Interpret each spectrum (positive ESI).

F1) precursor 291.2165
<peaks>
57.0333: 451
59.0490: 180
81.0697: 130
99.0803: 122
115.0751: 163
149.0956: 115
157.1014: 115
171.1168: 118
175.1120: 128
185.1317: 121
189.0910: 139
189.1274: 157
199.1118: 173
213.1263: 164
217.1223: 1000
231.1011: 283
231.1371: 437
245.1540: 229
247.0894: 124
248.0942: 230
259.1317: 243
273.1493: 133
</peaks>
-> Composition C15H31O5+; not identified further. This scan alone may not settle the call. Observed at 707 s.

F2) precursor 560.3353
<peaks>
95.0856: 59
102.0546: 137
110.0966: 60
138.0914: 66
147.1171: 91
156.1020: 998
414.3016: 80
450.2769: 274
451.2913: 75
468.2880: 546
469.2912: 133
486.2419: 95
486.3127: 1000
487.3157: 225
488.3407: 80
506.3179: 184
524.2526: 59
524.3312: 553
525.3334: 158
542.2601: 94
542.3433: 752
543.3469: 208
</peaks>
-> By mass alone: 156.1020 C8H14NO2+, 147.1171 C11H15+, 138.0914 C8H12NO+, 110.0966 C7H12N+, 102.0546 C4H8NO2+, 95.0856 C7H11+. Observed at 696 s.

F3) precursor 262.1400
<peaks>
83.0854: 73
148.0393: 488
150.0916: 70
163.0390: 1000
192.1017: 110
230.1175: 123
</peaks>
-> By mass alone: 150.0916 C9H12NO+, 83.0854 C6H11+. Observed at 693 s.

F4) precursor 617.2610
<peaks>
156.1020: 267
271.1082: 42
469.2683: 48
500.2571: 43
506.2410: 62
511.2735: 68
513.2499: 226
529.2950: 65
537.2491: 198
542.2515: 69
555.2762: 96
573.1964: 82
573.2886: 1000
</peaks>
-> Composition C33H37N4O8+; not identified further. This scan alone may not settle the call. Much of the strong signal is not assigned to this ion. Observed at 711 s.

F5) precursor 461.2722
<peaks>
389.2513: 1000 (C18H38NaO7+ (C3H4O2 lost))
390.2545: 135
461.2709: 510 (C21H42NaO9+ (precursor))
</peaks>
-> Likely formula C21H42O9 ([M+Na]+, ion C21H42NaO9+). Observed at 705 s.
Chance of each structure for C21H42O9 [M+Na]+: 0.24 CC(O)COC(C)COC(C)COC(C)COC(C)COC(C)COCCC(=O)O; 0.11 CC(O)COC(C)COC(C)COC(C)COC(C)COC(C)COC(C)C(=O)O (in silico); 0.65 something else

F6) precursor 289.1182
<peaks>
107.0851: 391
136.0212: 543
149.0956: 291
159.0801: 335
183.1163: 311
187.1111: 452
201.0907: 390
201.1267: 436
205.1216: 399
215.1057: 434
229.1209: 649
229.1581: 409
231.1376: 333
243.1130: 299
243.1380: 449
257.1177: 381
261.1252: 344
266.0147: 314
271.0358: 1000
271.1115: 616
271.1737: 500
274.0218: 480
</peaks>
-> Ion formula probably C15H17N2O4+. Observed at 720 s.

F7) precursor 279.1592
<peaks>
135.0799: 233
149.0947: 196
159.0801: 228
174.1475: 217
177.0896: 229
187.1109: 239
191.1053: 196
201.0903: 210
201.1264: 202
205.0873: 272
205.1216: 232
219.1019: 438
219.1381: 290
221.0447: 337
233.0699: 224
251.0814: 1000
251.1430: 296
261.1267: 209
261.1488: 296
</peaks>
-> Ion formula probably C16H23O4+. Observed at 718 s.

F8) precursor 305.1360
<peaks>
105.0334: 103 (C7H5O+)
135.0800: 15 (C9H11O+)
151.0757: 26 (C9H11O2+)
157.1005: 14 (C12H13+)
161.0957: 16 (C11H13O+)
185.0774: 17 (C7H14NaO4+)
187.1113: 16 (C13H15O+)
189.1268: 15 (C13H17O+)
199.1119: 19 (C14H15O+)
201.1269: 15 (C14H17O+)
203.1064: 24 (C13H15O2+)
217.1224: 16 (C14H17O2+ (CH5NaO3 lost))
227.1077: 19
227.1423: 15
231.1004: 17
231.1368: 18
245.1171: 31 (C15H17O3+ (H5NaO2 lost))
245.1531: 31
263.1640: 19
287.1266: 20
287.1642: 26
305.1360: 1000 (C15H22NaO5+ (precursor))
</peaks>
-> Ion formula probably C15H22NaO5+. Another ion of the same compound would help confirm this. Observed at 739 s.

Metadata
Source given for the study: environmental samples
MS platform: Q Exactive
Study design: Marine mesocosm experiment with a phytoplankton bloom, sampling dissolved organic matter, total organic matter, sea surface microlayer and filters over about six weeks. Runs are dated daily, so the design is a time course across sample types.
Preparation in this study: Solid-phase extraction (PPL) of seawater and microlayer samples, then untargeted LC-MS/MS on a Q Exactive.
Run details: setting: seaspray mesocosm; extract: solid-phase extraction (PPL); material: total organic matter
Title: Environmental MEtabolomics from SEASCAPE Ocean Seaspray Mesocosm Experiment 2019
